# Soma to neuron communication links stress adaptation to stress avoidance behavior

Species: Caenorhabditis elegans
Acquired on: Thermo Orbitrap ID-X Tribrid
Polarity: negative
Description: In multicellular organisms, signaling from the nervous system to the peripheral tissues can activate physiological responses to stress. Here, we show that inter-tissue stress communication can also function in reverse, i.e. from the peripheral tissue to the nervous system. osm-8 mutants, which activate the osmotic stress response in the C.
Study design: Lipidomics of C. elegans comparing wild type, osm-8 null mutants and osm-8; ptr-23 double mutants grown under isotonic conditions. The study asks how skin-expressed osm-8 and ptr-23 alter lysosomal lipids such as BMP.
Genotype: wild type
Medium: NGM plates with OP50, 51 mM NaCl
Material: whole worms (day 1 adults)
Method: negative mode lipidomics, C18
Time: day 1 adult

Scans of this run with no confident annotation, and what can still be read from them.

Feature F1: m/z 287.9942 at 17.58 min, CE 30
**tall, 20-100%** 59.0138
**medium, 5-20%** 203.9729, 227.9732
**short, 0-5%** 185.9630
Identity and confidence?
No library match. Tentative formulas, best first: C8H8N3O5P2- (score 0.55, explains 100%); C6H11NO8PS- (score 0.17, explains 100%). Top candidate: [M-H]- of C8H9N3O5P2. If C8H8N3O5P2-: assigned ions: 227.9732 C6H4N3O3P2-, 203.9729 C4H4N3O3P2-, 59.0138 C2H3O2-. Precursor loses C2H4O2 to 227.9732.

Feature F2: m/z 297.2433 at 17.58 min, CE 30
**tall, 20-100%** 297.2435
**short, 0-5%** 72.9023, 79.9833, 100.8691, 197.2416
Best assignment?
Tentative composition C18H33O3-. This scan alone may not settle the call. The spectrum may be mixed.

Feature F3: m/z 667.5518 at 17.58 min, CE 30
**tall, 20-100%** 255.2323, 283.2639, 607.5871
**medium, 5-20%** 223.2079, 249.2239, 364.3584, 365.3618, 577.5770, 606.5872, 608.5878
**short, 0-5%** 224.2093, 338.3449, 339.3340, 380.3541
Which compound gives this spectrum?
Tentative composition C40H75O7-. This scan alone may not settle the call. Much of the strong signal is not assigned to this ion. The spectrum may be mixed.

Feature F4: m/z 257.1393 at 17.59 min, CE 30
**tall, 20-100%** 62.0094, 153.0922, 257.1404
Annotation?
Ion formula C13H21O5-; adduct and structure open. This scan alone may not settle the call. The spectrum may be mixed.

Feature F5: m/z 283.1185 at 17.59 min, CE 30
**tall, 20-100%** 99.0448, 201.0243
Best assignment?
Tentative composition C14H19O6-. This scan alone may not settle the call. The spectrum may be mixed.

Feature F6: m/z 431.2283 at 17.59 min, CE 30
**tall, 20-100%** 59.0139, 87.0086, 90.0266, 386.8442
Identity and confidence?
Ion formula C21H35O9-; adduct and structure open. This scan alone may not settle the call.

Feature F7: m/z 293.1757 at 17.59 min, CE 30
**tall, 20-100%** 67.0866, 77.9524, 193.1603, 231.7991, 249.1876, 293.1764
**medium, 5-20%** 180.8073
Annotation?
Ion C17H25O4-, likely [M-H]- of C17H26O4; structure open.

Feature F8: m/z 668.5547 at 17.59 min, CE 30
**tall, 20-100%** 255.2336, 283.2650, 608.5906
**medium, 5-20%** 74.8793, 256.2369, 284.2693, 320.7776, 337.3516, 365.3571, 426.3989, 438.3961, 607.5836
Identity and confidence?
Tentative composition C40H75O7-. The selected precursor is its M+1 isotope peak. The spectrum may be mixed.

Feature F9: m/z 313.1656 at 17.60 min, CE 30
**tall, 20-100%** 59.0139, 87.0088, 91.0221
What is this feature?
Tentative composition C16H25O6-. This scan alone may not settle the call. The spectrum may be mixed.

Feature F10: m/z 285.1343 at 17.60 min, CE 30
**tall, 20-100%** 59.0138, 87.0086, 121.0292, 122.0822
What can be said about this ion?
Peaks explained: 121.0292 C7H5O2-, 87.0086 C3H3O3-, 59.0138 C2H3O2-. Tentative composition C14H21O6-. The spectrum may be mixed.

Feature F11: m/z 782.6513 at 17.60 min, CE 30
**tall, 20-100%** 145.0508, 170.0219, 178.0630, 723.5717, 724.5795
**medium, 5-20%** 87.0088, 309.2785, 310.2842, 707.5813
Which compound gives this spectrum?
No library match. No formula scored well.

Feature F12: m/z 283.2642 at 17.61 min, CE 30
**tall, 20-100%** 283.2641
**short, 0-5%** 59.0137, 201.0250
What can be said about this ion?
Ion formula C18H35O2-; adduct and structure open.

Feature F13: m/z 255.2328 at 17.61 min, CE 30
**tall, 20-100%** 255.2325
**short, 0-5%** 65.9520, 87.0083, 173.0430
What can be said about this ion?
Tentative composition C16H31O2-. This scan alone may not settle the call.

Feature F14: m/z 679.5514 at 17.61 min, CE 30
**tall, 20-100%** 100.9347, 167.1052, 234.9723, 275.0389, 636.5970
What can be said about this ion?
Reads as inorganic or metal-containing ion.

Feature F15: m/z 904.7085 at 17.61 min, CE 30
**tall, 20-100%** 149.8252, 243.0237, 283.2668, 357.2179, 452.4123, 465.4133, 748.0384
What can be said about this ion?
Tentative composition C50H98NO12-.
